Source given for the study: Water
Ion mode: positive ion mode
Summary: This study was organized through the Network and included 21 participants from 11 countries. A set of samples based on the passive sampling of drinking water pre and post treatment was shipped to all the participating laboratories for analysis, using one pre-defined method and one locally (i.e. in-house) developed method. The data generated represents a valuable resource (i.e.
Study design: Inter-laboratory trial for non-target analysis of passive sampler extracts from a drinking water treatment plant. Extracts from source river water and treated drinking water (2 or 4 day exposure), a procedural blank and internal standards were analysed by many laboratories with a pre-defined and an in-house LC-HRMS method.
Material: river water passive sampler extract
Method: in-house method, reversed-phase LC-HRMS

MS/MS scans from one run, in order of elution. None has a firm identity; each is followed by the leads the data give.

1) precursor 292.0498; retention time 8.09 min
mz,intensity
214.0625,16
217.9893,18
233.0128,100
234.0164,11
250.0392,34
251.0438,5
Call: Ion C12H16Cl2NO3+, likely [M+H]+ of C12H15Cl2NO3; structure open. Confidence 0.76.
Peak assignments: m/z 214.0625 C10H13ClNO2+ | m/z 217.9893 C9H8Cl2O2+• | m/z 233.0128 C10H11Cl2O2+ | m/z 250.0392 C10H14Cl2NO2+

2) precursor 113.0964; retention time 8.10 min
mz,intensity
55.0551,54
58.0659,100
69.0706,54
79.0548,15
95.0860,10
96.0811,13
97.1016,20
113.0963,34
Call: Ion C7H13O+, likely [M+H]+ of C7H12O; structure open. Confidence 0.84.
Peak assignments: m/z 55.0551 C4H7+ | m/z 69.0706 C5H9+ | m/z 79.0548 C6H7+ | m/z 95.0860 C7H11+ | m/z 113.0963 C7H13O+ (precursor)
Chance of each structure for C7H12O [M+H]+: 5-Methyl-5-hexen-2-one, C=C(C)CCC(C)=O, p=9% | 3-methylcyclohexanone, CC1CCCC(=O)C1, p=8% | 5-Hepten-2-one, CC=CCCC(C)=O, p=7% | 5-methylhex-4-enal, CC(C)=CCCC=O, p=5% | 6-heptenal, C=CCCCCC=O, p=3% | other, p=68%

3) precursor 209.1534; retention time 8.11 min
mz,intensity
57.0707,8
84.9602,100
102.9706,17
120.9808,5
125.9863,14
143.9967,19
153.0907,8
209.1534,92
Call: The ion is C13H21O2+. Another ion of the same compound would help confirm this. Some main peaks are unassigned, so the spectrum may be mixed.

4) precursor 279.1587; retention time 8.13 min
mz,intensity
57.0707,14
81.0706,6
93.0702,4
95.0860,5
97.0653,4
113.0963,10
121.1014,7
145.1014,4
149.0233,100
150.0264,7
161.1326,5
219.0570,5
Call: Ion C16H23O4+, likely [M+H]+ of C16H22O4; structure open. Likely class: Benzene and substituted derivatives. Confidence 1.00.
Peak assignments: m/z 57.0707 C4H9+ | m/z 81.0706 C6H9+ | m/z 93.0702 C7H9+ | m/z 95.0860 C7H11+ | m/z 97.0653 C6H9O+ | m/z 113.0963 C7H13O+ | m/z 121.1014 C9H13+ | m/z 145.1014 C11H13+ | m/z 149.0233 C8H5O3+ | m/z 161.1326 C12H17+
Chance of each structure for C16H22O4 [M+H]+: Dibutyl phthalate, CCCCOC(=O)c1ccccc1C(=O)OCCCC, p=30% | Diisobutyl phthalate, CC(C)COC(=O)c1ccccc1C(=O)OCC(C)C, p=10% | Di-tert-butyl phthalate, CC(C)(C)OC(=O)c1ccccc1C(=O)OC(C)(C)C, p=3% | other, p=57%

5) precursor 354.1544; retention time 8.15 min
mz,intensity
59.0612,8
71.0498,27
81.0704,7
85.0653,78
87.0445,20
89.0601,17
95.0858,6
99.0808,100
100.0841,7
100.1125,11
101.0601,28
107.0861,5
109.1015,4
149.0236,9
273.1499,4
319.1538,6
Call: Ion C17H24NO7+, likely [M+NH4]+ of C17H20O7; structure open. Confidence 0.79.
Peak assignments: m/z 71.0498 C4H7O+ | m/z 81.0704 C6H9+ | m/z 85.0653 C5H9O+ | m/z 87.0445 C4H7O2+ | m/z 89.0601 C4H9O2+ | m/z 95.0858 C7H11+ | m/z 99.0808 C6H11O+ | m/z 101.0601 C5H9O2+ | m/z 107.0861 C8H11+ | m/z 109.1015 C8H13+ | m/z 149.0236 C8H5O3+

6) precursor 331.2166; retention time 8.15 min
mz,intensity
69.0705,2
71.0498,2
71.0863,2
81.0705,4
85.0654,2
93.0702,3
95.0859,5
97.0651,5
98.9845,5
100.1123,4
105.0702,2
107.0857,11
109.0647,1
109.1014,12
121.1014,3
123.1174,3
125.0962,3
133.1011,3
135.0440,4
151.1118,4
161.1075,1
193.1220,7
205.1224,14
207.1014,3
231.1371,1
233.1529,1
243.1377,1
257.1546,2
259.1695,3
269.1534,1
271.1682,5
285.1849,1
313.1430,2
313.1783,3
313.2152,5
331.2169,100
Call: Small ions: 161.1075 C10H13N2+, 151.1118 C10H15O+, 133.1011 C10H13+, 125.0962 C8H13O+, 121.1014 C9H13+, 109.1014 C8H13+, 109.0647 C7H9O+, 107.0857 C8H11+, 105.0702 C8H9+, 100.1123 C6H14N+, 97.0651 C6H9O+, 95.0859 C7H11+, 93.0702 C7H9+.

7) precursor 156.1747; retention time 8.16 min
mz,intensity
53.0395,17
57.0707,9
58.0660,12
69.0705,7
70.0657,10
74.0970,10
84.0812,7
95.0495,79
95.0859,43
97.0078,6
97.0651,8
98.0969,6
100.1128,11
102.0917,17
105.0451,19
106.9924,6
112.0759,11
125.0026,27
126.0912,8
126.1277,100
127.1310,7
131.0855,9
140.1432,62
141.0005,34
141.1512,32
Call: Tentative composition C10H22N+. Confidence 0.77.
Peak assignments: m/z 53.0395 C4H5+ | m/z 57.0707 C4H9+ | m/z 69.0705 C5H9+

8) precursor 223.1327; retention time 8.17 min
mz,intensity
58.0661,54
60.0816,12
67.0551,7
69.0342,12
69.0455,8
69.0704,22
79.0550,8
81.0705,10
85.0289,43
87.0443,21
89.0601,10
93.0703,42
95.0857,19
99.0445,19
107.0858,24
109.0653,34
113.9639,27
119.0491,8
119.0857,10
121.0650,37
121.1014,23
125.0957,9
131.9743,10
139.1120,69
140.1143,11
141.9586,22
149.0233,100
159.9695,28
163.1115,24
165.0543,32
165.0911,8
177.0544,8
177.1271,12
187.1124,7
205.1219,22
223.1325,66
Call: The ion is C13H19O3+. Confidence 0.98.
Peak assignments: m/z 67.0551 C5H7+ | m/z 69.0342 C4H5O+ | m/z 69.0704 C5H9+ | m/z 79.0550 C6H7+ | m/z 81.0705 C6H9+ | m/z 85.0289 C4H5O2+ | m/z 87.0443 C4H7O2+ | m/z 93.0703 C7H9+ | m/z 95.0857 C7H11+ | m/z 99.0445 C5H7O2+ | m/z 107.0858 C8H11+ | m/z 109.0653 C7H9O+ | m/z 119.0491 C8H7O+ | m/z 119.0857 C9H11+ | m/z 121.0650 C8H9O+ | m/z 121.1014 C9H13+ | m/z 125.0957 C8H13O+ | m/z 139.1120 C9H15O+ | m/z 163.1115 C11H15O+ | m/z 165.0543 C9H9O3+ | m/z 165.0911 C10H13O2+ | m/z 177.1271 C12H17O+ | m/z 187.1124 C13H15O+ | m/z 205.1219 C13H17O2+ | m/z 223.1325 C13H19O3+ (precursor)

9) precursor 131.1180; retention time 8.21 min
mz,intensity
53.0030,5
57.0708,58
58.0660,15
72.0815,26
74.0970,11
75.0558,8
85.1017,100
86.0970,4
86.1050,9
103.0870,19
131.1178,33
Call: Ion C6H15N2O+, likely [M+H]+ of C6H14N2O; structure open. Confidence 0.93.
Peak assignments: m/z 53.0030 C3HO+ | m/z 57.0708 C4H9+ | m/z 58.0660 C3H8N+ | m/z 72.0815 C4H10N+ | m/z 74.0970 C4H12N+ | m/z 75.0558 C2H7N2O+ | m/z 86.0970 C5H12N+ | m/z 103.0870 C4H11N2O+ | m/z 131.1178 C6H15N2O+ (precursor)
Chance of each structure for C6H14N2O [M+H]+: N-butyl-N-ethylnitrous amide, CCCCN(CC)N=O, p=31% | other, p=69%

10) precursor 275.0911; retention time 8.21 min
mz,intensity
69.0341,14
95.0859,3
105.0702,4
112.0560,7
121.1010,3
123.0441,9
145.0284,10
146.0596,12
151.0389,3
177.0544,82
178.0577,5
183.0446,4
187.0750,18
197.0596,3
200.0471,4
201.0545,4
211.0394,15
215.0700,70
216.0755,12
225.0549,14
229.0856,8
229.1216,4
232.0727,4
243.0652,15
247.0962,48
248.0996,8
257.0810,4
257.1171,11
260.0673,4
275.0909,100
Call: Tentatively 11-Hydroxyyangonin, COc1cc(C=Cc2ccc(OC)c(O)c2)oc(=O)c1 or a related isomer (C15H14O5, [M+H]+). Likely class: Kavalactones. Confidence 0.51.
Peak assignments: m/z 69.0341 C4H5O+ | m/z 95.0859 C7H11+ | m/z 105.0702 C8H9+ | m/z 123.0441 C7H7O2+ | m/z 145.0284 C9H5O2+ | m/z 151.0389 C8H7O3+ | m/z 177.0544 C10H9O3+ | m/z 183.0446 C12H7O2+ | m/z 187.0750 C12H11O2+ | m/z 197.0596 C13H9O2+ | m/z 201.0545 C12H9O3+ | m/z 211.0394 C13H7O3+ | m/z 215.0700 C13H11O3+ | m/z 225.0549 C14H9O3+ | m/z 229.0856 C14H13O3+ | m/z 243.0652 C14H11O4+ | m/z 247.0962 C14H15O4+ | m/z 257.0810 C15H13O4+ | m/z 275.0909 C15H15O5+ (precursor)
Chance of each structure for C15H14O5 [M+H]+: 11-Hydroxyyangonin, COc1cc(C=Cc2ccc(OC)c(O)c2)oc(=O)c1, p=11% | 11-Methoxynoryangonin, COc1cc(C=Cc2ccc(O)c(OC)c2)oc(=O)c1, p=11% | other, p=78%

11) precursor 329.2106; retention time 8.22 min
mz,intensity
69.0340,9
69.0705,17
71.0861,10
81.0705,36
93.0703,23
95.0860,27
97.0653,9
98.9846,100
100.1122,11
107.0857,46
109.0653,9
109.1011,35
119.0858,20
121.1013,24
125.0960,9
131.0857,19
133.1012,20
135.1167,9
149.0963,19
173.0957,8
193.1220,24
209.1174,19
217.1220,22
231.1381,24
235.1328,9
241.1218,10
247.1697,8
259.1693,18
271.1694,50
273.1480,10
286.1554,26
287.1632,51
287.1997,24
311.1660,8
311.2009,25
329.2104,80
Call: Ion C21H29O3+, likely [M+H]+ of C21H28O3; structure open. Likely class: Benzopyrans. Confidence 0.81.
Peak assignments: m/z 69.0340 C4H5O+ | m/z 69.0705 C5H9+ | m/z 71.0861 C5H11+ | m/z 81.0705 C6H9+ | m/z 93.0703 C7H9+ | m/z 95.0860 C7H11+ | m/z 97.0653 C6H9O+ | m/z 107.0857 C8H11+ | m/z 109.0653 C7H9O+ | m/z 109.1011 C8H13+ | m/z 119.0858 C9H11+ | m/z 121.1013 C9H13+ | m/z 125.0960 C8H13O+ | m/z 131.0857 C10H11+ | m/z 133.1012 C10H13+ | m/z 135.1167 C10H15+ | m/z 149.0963 C10H13O+ | m/z 173.0957 C12H13O+ | m/z 193.1220 C12H17O2+ | m/z 209.1174 C12H17O3+ | m/z 217.1220 C14H17O2+ | m/z 231.1381 C15H19O2+ | m/z 235.1328 C14H19O3+ | m/z 241.1218 C16H17O2+ | m/z 247.1697 C16H23O2+ | m/z 259.1693 C17H23O2+ | m/z 271.1694 C18H23O2+ | m/z 273.1480 C17H21O3+ | m/z 286.1554 C18H22O3+• | m/z 287.1632 C18H23O3+ | m/z 287.1997 C19H27O2+ | m/z 311.2009 C21H27O2+ | m/z 329.2104 C21H29O3+ (precursor)
Chance of each structure for C21H28O3 [M+H]+: CCCCCc1cc(O)c2c(c1)OC(C)(C)C1=C2C(=O)C(C)CC1, p=8% | CCCCCc1cc(O)c2c(c1)OC(C)(C)C1=C2CC(C)CC1=O, p=8% | other, p=84%

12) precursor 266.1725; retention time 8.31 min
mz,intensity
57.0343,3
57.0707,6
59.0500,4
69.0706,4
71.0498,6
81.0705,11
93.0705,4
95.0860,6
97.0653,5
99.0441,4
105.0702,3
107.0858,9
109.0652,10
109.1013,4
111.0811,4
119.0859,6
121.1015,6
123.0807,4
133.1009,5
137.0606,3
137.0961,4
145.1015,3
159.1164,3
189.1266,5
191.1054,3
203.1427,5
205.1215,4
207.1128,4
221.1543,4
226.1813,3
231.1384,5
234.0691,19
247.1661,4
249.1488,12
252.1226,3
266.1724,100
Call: Ion C13H25NNaO3+, likely [M+Na]+ of C13H25NO3; structure open. Likely class: Fatty Acyls. Another ion of the same compound would help confirm this. Confidence 0.92.
Peak assignments: m/z 57.0343 C3H5O+ | m/z 57.0707 C4H9+ | m/z 59.0500 C3H7O+ | m/z 69.0706 C5H9+ | m/z 71.0498 C4H7O+ | m/z 81.0705 C6H9+ | m/z 93.0705 C7H9+ | m/z 95.0860 C7H11+ | m/z 97.0653 C6H9O+ | m/z 99.0441 C5H7O2+ | m/z 105.0702 C8H9+ | m/z 107.0858 C8H11+ | m/z 109.0652 C7H9O+ | m/z 109.1013 C8H13+ | m/z 111.0811 C7H11O+ | m/z 119.0859 C9H11+ | m/z 121.1015 C9H13+ | m/z 123.0807 C8H11O+ | m/z 133.1009 C10H13+ | m/z 137.0606 C8H9O2+ | m/z 137.0961 C9H13O+ | m/z 145.1015 C11H13+ | m/z 159.1164 C12H15+ | m/z 189.1266 C13H17O+ | m/z 266.1724 C13H25NNaO3+ (precursor)

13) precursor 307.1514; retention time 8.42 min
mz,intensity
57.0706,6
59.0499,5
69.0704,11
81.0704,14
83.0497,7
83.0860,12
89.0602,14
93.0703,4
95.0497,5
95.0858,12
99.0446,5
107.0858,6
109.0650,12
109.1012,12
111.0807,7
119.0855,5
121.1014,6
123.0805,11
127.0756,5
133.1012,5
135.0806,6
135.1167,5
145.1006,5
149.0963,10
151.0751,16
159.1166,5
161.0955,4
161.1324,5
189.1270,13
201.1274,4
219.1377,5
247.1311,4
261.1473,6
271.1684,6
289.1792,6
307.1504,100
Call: Tentative composition C15H24NaO5+. Confidence 0.69.
Peak assignments: m/z 57.0706 C4H9+ | m/z 59.0499 C3H7O+ | m/z 69.0704 C5H9+ | m/z 81.0704 C6H9+ | m/z 83.0497 C5H7O+ | m/z 83.0860 C6H11+ | m/z 89.0602 C4H9O2+ | m/z 93.0703 C7H9+ | m/z 95.0497 C6H7O+ | m/z 95.0858 C7H11+ | m/z 99.0446 C5H7O2+ | m/z 107.0858 C8H11+ | m/z 109.0650 C7H9O+ | m/z 109.1012 C8H13+ | m/z 111.0807 C7H11O+ | m/z 119.0855 C9H11+ | m/z 121.1014 C9H13+ | m/z 123.0805 C8H11O+ | m/z 127.0756 C7H11O2+ | m/z 133.1012 C10H13+ | m/z 135.0806 C9H11O+ | m/z 135.1167 C10H15+ | m/z 145.1006 C11H13+ | m/z 149.0963 C10H13O+ | m/z 151.0751 C9H11O2+ | m/z 159.1166 C12H15+ | m/z 161.0955 C11H13O+ | m/z 161.1324 C12H17+ | m/z 189.1270 C13H17O+ | m/z 201.1274 C14H17O+ | m/z 219.1377 C14H19O2+ | m/z 247.1311 C13H20NaO3+ | m/z 307.1504 C15H24NaO5+ (precursor)

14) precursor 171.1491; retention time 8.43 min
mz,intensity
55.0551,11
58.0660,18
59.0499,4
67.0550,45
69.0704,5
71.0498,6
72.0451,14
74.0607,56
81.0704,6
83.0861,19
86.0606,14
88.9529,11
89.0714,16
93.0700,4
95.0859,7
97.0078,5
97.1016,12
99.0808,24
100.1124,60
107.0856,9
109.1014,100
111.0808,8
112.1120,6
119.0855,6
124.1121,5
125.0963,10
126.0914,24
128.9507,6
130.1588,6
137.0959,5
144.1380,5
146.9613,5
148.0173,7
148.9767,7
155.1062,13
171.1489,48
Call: Ion C9H19N2O+, likely [M+H]+ of C9H18N2O; structure open. Confidence 0.85.
Peak assignments: m/z 55.0551 C4H7+ | m/z 58.0660 C3H8N+ | m/z 59.0499 C3H7O+ | m/z 67.0550 C5H7+ | m/z 69.0704 C5H9+ | m/z 71.0498 C4H7O+ | m/z 72.0451 C3H6NO+ | m/z 74.0607 C3H8NO+ | m/z 81.0704 C6H9+ | m/z 83.0861 C6H11+ | m/z 86.0606 C4H8NO+ | m/z 89.0714 C3H9N2O+ | m/z 93.0700 C7H9+ | m/z 95.0859 C7H11+ | m/z 97.1016 C7H13+ | m/z 99.0808 C6H11O+ | m/z 100.1124 C6H14N+ | m/z 107.0856 C8H11+ | m/z 109.1014 C8H13+ | m/z 111.0808 C7H11O+ | m/z 112.1120 C7H14N+ | m/z 124.1121 C8H14N+ | m/z 125.0963 C8H13O+ | m/z 126.0914 C7H12NO+ | m/z 144.1380 C8H18NO+ | m/z 171.1489 C9H19N2O+ (precursor)

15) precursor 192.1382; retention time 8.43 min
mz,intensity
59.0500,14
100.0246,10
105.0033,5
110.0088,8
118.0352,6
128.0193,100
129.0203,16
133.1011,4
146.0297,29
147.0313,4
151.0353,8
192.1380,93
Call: Tentative composition C12H18NO+. The call may need more than this one scan. Some main peaks are unassigned, so the spectrum may be mixed.

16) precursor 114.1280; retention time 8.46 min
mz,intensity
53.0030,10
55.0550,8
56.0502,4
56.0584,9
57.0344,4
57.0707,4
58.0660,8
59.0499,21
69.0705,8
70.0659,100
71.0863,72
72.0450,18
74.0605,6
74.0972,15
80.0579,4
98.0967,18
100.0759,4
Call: Tentative composition C7H16N+. Confidence 0.67.
Peak assignments: m/z 55.0550 C4H7+ | m/z 56.0502 C3H6N+ | m/z 57.0707 C4H9+ | m/z 58.0660 C3H8N+ | m/z 69.0705 C5H9+ | m/z 70.0659 C4H8N+ | m/z 71.0863 C5H11+ | m/z 74.0972 C4H12N+ | m/z 98.0967 C6H12N+
